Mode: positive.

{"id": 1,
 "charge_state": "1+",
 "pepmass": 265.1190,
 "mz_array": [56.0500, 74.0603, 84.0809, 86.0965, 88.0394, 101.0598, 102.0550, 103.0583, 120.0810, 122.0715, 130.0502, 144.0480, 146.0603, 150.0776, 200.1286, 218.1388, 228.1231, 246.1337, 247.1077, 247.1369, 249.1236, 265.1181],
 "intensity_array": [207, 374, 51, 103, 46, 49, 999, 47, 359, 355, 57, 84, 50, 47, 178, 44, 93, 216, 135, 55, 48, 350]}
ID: Tentative composition C13H17N2O4+. Elutes at 0.5 min.
Fragment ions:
56.0500 = C3H6N+
74.0603 = C3H8NO+
84.0809 = C5H10N+
86.0965 = C5H12N+
88.0394 = C3H6NO2+
101.0598 = C5H9O2+
102.0550 = C4H8NO2+
120.0810 = C8H10N+
130.0502 = C5H8NO3+
146.0603 = C9H8NO+
247.1077 = C13H15N2O3+ (H2O lost)
265.1181 = precursor

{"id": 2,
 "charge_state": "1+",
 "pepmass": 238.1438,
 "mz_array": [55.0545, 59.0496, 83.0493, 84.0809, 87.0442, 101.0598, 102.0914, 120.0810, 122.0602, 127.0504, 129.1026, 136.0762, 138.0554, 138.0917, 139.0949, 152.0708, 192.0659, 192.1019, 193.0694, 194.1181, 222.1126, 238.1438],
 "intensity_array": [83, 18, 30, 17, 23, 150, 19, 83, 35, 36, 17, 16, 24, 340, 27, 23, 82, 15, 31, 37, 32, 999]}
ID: Ion C13H20NO3+, likely [M+H]+ of C13H19NO3; structure open. Elutes at 0.5 min.
Fragment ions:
55.0545 = C4H7+
59.0496 = C3H7O+
83.0493 = C5H7O+
84.0809 = C5H10N+
87.0442 = C4H7O2+
101.0598 = C5H9O2+
102.0914 = C5H12NO+
120.0810 = C8H10N+
122.0602 = C7H8NO+
136.0762 = C8H10NO+
138.0554 = C7H8NO2+
138.0917 = C8H12NO+
152.0708 = C8H10NO2+ (C5H10O lost)
192.1019 = C11H14NO2+ (C2H6O lost)
194.1181 = C11H16NO2+ (C2H4O lost)
222.1126 = C12H16NO3+ (CH4 lost)
238.1438 = precursor

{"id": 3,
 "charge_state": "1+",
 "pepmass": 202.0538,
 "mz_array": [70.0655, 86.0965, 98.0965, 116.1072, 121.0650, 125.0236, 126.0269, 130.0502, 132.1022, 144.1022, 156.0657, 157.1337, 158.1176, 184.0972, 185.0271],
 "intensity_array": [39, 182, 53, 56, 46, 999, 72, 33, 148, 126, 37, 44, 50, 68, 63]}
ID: Small ions: 125.0236 C6H5O3+, 98.0965 C6H12N+. Ranked ion formulas (unconfirmed): C8H12NO3S+ (61% of fragment height). Elutes at 0.5 min.

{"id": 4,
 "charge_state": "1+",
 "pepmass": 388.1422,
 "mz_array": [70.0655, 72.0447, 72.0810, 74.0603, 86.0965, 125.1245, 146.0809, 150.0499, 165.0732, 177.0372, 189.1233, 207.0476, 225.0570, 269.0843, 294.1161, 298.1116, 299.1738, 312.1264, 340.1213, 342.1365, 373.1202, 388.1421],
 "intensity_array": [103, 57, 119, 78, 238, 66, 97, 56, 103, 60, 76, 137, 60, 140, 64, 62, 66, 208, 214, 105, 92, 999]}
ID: Mass differences fit CH2O2 to 342.1365. Ranked ion formulas (unconfirmed): C17H26NO7S+ (88% of fragment height); C19H23N3O4P+ (77% of fragment height). The first would be C17H25NO7S as [M+H]+. If C17H26NO7S+: fragments: 342.1365 C16H24NO5S+, 340.1213 C16H22NO5S+, 312.1264 C15H22NO4S+, 298.1116 C14H20NO4S+, 294.1161 C15H20NO3S+, 269.0843 C13H17O4S+, 207.0476 C11H11O2S+, 177.0372 C10H9OS+, 165.0732 C10H13S+, 146.0809 C6H12NO3+, 86.0965 C5H12N+, 74.0603 C3H8NO+, 72.0810 C4H10N+, 72.0447 C3H6NO+, 70.0655 C4H8N+. Elutes at 1.5 min.

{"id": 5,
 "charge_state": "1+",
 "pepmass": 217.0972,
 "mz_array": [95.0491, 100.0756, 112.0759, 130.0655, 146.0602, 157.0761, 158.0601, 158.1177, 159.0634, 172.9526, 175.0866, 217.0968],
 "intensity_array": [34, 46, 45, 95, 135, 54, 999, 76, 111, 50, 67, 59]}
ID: Ion C12H13N2O2+, likely [M+H]+ of C12H12N2O2; structure open. Elutes at 1.0 min.
Fragment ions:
112.0759 = C6H10NO+
130.0655 = C9H8N+ (C3H5NO2 lost)
146.0602 = C9H8NO+ (C3H5NO lost)
157.0761 = C10H9N2+ (C2H4O2 lost)
158.0601 = C10H8NO+ (C2H5NO lost)
175.0866 = C10H11N2O+ (C2H2O lost)
217.0968 = precursor

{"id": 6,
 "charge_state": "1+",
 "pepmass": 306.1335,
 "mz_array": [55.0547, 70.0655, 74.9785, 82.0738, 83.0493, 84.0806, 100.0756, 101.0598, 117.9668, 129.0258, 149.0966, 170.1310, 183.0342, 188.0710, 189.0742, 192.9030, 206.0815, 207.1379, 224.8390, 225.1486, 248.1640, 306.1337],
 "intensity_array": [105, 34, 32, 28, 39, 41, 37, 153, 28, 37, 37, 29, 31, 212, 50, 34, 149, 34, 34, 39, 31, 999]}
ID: Tentative composition C16H20NO5+. Elutes at 1.5 min.
Fragment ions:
55.0547 = C4H7+
70.0655 = C4H8N+
83.0493 = C5H7O+
84.0806 = C5H10N+
100.0756 = C5H10NO+
101.0598 = C5H9O2+
149.0966 = C10H13O+
188.0710 = C11H10NO2+
206.0815 = C11H12NO3+
207.1379 = C13H19O2+ (C3HNO3 lost)
306.1337 = precursor

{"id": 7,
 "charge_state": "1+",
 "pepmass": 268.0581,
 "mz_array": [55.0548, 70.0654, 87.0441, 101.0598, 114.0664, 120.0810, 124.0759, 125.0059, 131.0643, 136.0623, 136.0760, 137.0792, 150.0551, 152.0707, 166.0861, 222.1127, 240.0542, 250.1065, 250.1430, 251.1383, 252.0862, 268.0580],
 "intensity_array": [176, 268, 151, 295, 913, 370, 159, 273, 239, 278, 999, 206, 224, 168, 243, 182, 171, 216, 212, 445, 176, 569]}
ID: Ion C10H15KNO5+, likely [M+K]+ of C10H15NO5; structure open. Likely class: Carboxylic acids and derivatives. Another ion of the same compound would help confirm this. Elutes at 0.9 min.
Fragment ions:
55.0548 = C4H7+
70.0654 = C4H8N+
87.0441 = C4H7O2+
101.0598 = C5H9O2+
120.0810 = C8H10N+
124.0759 = C7H10NO+
136.0760 = C8H10NO+
150.0551 = C8H8NO2+
152.0707 = C8H10NO2+
166.0861 = C9H12NO2+
268.0580 = precursor

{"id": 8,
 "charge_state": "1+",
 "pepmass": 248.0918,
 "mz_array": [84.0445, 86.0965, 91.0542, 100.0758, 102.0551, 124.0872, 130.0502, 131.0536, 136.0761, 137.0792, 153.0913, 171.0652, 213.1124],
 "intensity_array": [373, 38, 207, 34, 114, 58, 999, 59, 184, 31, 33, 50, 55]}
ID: Tentatively N-Phenylacetylglutamic acid, O=C(O)CCC(NC(=O)Cc1ccccc1)C(=O)O or a related isomer (C13H15NO5, [M+H-H2O]+). Elutes at 2.0 min.
Fragment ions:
84.0445 = C4H6NO+
91.0542 = C7H7+
102.0551 = C4H8NO2+
130.0502 = C5H8NO3+
136.0761 = C8H10NO+
171.0652 = C8H11O4+ (C5H3N lost)
Ranked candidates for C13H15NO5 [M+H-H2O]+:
0.43 N-Phenylacetylglutamic acid, O=C(O)CCC(NC(=O)Cc1ccccc1)C(=O)O
0.57 not listed

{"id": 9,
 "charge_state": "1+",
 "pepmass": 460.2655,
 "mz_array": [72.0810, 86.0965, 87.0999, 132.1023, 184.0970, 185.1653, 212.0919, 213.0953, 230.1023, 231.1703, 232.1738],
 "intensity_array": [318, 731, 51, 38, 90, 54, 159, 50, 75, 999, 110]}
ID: Small ions: 86.0965 C5H12N+, 72.0810 C4H10N+. Ranked ion formulas (unconfirmed): C21H38N3O8+ (83% of fragment height). Elutes at 0.9 min.

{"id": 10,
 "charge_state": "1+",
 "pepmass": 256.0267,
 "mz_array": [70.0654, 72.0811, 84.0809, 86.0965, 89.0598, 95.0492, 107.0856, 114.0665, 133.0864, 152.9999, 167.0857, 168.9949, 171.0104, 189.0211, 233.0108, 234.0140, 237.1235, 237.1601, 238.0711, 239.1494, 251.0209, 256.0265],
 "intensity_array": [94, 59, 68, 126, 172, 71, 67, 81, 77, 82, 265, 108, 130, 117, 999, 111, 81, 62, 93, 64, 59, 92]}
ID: Small ions: 95.0492 C6H7O+, 70.0654 C4H8N+. Elutes at 2.1 min.

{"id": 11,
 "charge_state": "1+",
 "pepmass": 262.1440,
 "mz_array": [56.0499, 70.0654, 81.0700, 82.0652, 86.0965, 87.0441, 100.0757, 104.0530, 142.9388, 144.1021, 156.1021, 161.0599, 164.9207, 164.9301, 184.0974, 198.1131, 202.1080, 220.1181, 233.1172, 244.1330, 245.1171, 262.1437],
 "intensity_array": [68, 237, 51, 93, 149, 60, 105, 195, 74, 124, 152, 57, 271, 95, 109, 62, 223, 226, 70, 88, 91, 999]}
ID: Ion C15H20NO3+, likely [M+H]+ of C15H19NO3; structure open. Elutes at 1.5 min.
Fragment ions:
56.0499 = C3H6N+
70.0654 = C4H8N+
81.0700 = C6H9+
82.0652 = C5H8N+
86.0965 = C5H12N+
87.0441 = C4H7O2+
100.0757 = C5H10NO+
144.1021 = C7H14NO2+
156.1021 = C8H14NO2+
161.0599 = C10H9O2+
184.0974 = C9H14NO3+ (C6H6 lost)
198.1131 = C10H16NO3+ (C5H4 lost)
233.1172 = C14H17O3+ (CH3N lost)
244.1330 = C15H18NO2+ (H2O lost)
245.1171 = C15H17O3+ (NH3 lost)
262.1437 = precursor

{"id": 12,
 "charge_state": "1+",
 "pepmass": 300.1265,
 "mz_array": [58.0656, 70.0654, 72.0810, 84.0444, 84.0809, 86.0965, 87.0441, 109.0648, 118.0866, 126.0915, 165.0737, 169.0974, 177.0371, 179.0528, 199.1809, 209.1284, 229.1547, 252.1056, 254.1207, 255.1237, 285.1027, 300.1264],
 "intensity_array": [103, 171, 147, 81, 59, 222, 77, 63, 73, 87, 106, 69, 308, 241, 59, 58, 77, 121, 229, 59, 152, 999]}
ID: Mass differences fit CH2O2 to 254.1207. Ranked ion formulas (unconfirmed): C14H22NO4S+ (77% of fragment height). The first would be C14H21NO4S as [M+H]+. If C14H22NO4S+: peaks explained: 254.1207 C13H20NO2S+, 252.1056 C13H18NO2S+, 179.0528 C10H11OS+, 165.0737 C10H13S+, 126.0915 C7H12NO+, 118.0866 C5H12NO2+, 109.0648 C7H9O+, 87.0441 C4H7O2+, 86.0965 C5H12N+, 84.0809 C5H10N+, 84.0444 C4H6NO+, 72.0810 C4H10N+, 70.0654 C4H8N+, 58.0656 C3H8N+. Elutes at 1.2 min.

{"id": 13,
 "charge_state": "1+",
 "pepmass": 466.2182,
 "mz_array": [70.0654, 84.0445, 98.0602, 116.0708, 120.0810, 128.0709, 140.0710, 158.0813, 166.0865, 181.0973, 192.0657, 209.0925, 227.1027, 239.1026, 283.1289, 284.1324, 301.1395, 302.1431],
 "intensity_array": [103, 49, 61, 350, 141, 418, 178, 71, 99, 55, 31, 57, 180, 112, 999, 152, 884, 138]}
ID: Ranked ion formulas (unconfirmed): C22H32N3O8+ (93% of fragment height). The first would be C22H31N3O8 as [M+H]+. If C22H32N3O8+: main product ions: 301.1395 C13H21N2O6+, 283.1289 C13H19N2O5+, 239.1026 C11H15N2O4+, 227.1027 C10H15N2O4+, 209.0925 C10H13N2O3+, 181.0973 C9H13N2O2+, 166.0865 C9H12NO2+, 158.0813 C7H12NO3+, 140.0710 C7H10NO2+, 128.0709 C6H10NO2+, 120.0810 C8H10N+, 116.0708 C5H10NO2+, 98.0602 C5H8NO+, 84.0445 C4H6NO+, 70.0654 C4H8N+. Elutes at 0.5 min.

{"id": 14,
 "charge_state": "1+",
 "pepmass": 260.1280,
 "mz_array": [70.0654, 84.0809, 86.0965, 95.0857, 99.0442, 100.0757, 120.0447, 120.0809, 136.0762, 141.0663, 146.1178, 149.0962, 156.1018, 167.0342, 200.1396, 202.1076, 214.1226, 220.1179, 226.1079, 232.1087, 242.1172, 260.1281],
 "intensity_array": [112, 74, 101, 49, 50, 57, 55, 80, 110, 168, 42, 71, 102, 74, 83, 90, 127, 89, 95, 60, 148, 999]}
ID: Ion C15H18NO3+, likely [M+H]+ of C15H17NO3; structure open. Elutes at 1.7 min.
Fragment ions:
70.0654 = C4H8N+
84.0809 = C5H10N+
86.0965 = C5H12N+
95.0857 = C7H11+
99.0442 = C5H7O2+
100.0757 = C5H10NO+
120.0447 = C7H6NO+
120.0809 = C8H10N+
136.0762 = C8H10NO+
149.0962 = C10H13O+
156.1018 = C8H14NO2+
214.1226 = C14H16NO+ (CH2O2 lost)
232.1087 = C14H16O3+•
242.1172 = C15H16NO2+ (H2O lost)
260.1281 = precursor

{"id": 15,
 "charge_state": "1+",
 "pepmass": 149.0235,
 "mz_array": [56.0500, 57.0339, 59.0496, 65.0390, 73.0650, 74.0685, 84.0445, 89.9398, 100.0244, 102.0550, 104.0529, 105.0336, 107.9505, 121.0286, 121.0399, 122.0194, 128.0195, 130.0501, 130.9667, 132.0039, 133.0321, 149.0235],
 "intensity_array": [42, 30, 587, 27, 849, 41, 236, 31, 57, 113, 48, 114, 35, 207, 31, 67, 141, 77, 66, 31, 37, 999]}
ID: Tentative composition C8H5O3+. The call may need more than this one scan. Much of the strong signal is not assigned to this ion. Elutes at 1.9 min.

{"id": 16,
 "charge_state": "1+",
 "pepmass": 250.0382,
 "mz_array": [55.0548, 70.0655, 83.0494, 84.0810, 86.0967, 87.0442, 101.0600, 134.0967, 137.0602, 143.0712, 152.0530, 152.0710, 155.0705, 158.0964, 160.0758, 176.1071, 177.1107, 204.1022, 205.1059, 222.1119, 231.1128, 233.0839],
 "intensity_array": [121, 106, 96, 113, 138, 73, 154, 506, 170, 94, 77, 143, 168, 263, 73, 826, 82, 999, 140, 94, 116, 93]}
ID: Small ions: 155.0705 C8H11O3+, 152.0710 C8H10NO2+, 101.0600 C5H9O2+, 87.0442 C4H7O2+, 84.0810 C5H10N+, 83.0494 C5H7O+, 70.0655 C4H8N+, 55.0548 C4H7+. Elutes at 1.2 min.

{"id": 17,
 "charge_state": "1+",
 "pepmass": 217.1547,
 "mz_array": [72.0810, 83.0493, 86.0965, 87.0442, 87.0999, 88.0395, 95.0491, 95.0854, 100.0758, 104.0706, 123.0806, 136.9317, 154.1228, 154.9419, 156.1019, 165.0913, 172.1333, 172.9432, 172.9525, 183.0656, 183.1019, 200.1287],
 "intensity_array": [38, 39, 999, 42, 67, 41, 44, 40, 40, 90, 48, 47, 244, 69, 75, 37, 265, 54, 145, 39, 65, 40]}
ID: Tentative composition C10H21N2O3+. Elutes at 1.2 min.
Fragment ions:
86.0965 = C5H12N+
87.0442 = C4H7O2+
88.0395 = C3H6NO2+
95.0491 = C6H7O+
95.0854 = C7H11+
100.0758 = C5H10NO+
104.0706 = C4H10NO2+
123.0806 = C8H11O+ (C2H10N2O2 lost)
154.1228 = C9H16NO+ (CH5NO2 lost)
156.1019 = C8H14NO2+ (C2H7NO lost)
172.1333 = C9H18NO2+ (CH3NO lost)

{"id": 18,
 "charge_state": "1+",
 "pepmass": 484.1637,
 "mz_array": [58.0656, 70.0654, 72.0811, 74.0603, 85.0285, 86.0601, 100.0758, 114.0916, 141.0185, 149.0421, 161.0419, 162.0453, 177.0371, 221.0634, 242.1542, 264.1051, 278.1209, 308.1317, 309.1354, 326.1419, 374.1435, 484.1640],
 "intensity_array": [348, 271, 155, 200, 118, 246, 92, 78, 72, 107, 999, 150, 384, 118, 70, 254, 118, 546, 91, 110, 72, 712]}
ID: Tentative composition C22H30NO9S+. Elutes at 2.0 min.
Fragment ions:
58.0656 = C3H8N+
70.0654 = C4H8N+
72.0811 = C4H10N+
74.0603 = C3H8NO+
85.0285 = C4H5O2+
86.0601 = C4H8NO+
100.0758 = C5H10NO+
114.0916 = C6H12NO+
141.0185 = C6H5O4+
149.0421 = C9H9S+
161.0419 = C10H9S+
177.0371 = C10H9OS+
221.0634 = C12H13O2S+
242.1542 = C16H20NO+
264.1051 = C14H18NO2S+
278.1209 = C15H20NO2S+
308.1317 = C16H22NO3S+
326.1419 = C16H24NO4S+
484.1640 = precursor
Ranked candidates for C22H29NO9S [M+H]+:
0.11 O=C(O)C1OC(OC2CN(CCCOCCc3cc4ccsc4cc3O)C2)C(O)C(O)C1O (in silico)
0.89 not listed

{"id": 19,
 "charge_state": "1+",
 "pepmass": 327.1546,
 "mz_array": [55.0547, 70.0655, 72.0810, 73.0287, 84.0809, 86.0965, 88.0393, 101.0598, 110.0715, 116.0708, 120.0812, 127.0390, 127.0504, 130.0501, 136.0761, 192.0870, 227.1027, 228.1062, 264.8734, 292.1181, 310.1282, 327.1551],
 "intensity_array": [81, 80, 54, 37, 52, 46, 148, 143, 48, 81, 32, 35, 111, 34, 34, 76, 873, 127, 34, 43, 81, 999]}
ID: Tentative composition C15H23N2O6+. Elutes at 0.7 min.
Fragment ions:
55.0547 = C4H7+
70.0655 = C4H8N+
72.0810 = C4H10N+
73.0287 = C3H5O2+
84.0809 = C5H10N+
86.0965 = C5H12N+
88.0393 = C3H6NO2+
101.0598 = C5H9O2+
116.0708 = C5H10NO2+
127.0504 = C5H7N2O2+
192.0870 = C7H14NO5+
227.1027 = C10H15N2O4+
292.1181 = C15H18NO5+ (H2O + NH3 lost)
310.1282 = C15H20NO6+ (NH3 lost)
327.1551 = precursor

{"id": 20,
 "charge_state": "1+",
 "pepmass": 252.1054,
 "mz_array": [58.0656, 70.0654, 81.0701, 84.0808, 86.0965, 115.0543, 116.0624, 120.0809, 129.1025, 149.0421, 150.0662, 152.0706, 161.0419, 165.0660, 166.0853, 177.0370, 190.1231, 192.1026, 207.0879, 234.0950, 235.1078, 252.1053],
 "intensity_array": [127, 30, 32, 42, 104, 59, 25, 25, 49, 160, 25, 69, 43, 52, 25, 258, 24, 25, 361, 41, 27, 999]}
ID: Mass differences fit H2O to 234.0950, C3H9NO2 to 161.0419. Small ions: 152.0706 C8H10NO2+, 129.1025 C6H13N2O+, 120.0809 C8H10N+, 115.0543 C9H7+, 86.0965 C5H12N+, 84.0808 C5H10N+, 81.0701 C6H9+, 70.0654 C4H8N+, 58.0656 C3H8N+. Elutes at 2.0 min.

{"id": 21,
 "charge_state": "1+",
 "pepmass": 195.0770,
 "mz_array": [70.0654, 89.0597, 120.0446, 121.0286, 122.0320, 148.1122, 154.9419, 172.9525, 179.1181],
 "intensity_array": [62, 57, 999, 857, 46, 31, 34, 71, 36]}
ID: [M+H]+ of C9H10N2O3; best candidate, uncertain: 4-Aminohippuric acid, Nc1ccc(C(=O)NCC(=O)O)cc1. Elutes at 0.8 min.
Fragment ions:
70.0654 = C4H8N+
120.0446 = C7H6NO+ (C2H5NO2 lost)
121.0286 = C7H5O2+ (C2H6N2O lost)
Ranked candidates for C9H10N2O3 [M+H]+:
0.57 4-Aminohippuric acid, Nc1ccc(C(=O)NCC(=O)O)cc1
0.43 not listed

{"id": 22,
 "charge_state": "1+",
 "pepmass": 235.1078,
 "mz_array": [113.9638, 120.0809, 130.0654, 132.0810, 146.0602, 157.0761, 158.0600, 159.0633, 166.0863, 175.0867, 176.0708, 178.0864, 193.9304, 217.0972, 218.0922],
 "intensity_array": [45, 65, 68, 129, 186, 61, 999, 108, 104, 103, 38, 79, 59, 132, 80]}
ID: [M+H]+ of C12H14N2O3; best candidate, uncertain: Bacilsubteramide A, CC(=O)NCCC1(O)C(=O)Nc2ccccc21. Elutes at 1.0 min.
Fragment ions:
120.0809 = C8H10N+
130.0654 = C9H8N+
132.0810 = C9H10N+
146.0602 = C9H8NO+ (C3H7NO2 lost)
157.0761 = C10H9N2+ (C2H6O3 lost)
158.0600 = C10H8NO+ (C2H7NO2 lost)
166.0863 = C9H12NO2+ (C3H3NO lost)
175.0867 = C10H11N2O+ (C2H4O2 lost)
178.0864 = C10H12NO2+ (C2H3NO lost)
217.0972 = C12H13N2O2+ (H2O lost)
Ranked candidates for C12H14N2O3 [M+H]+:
0.64 Bacilsubteramide A, CC(=O)NCCC1(O)C(=O)Nc2ccccc21
0.36 not listed
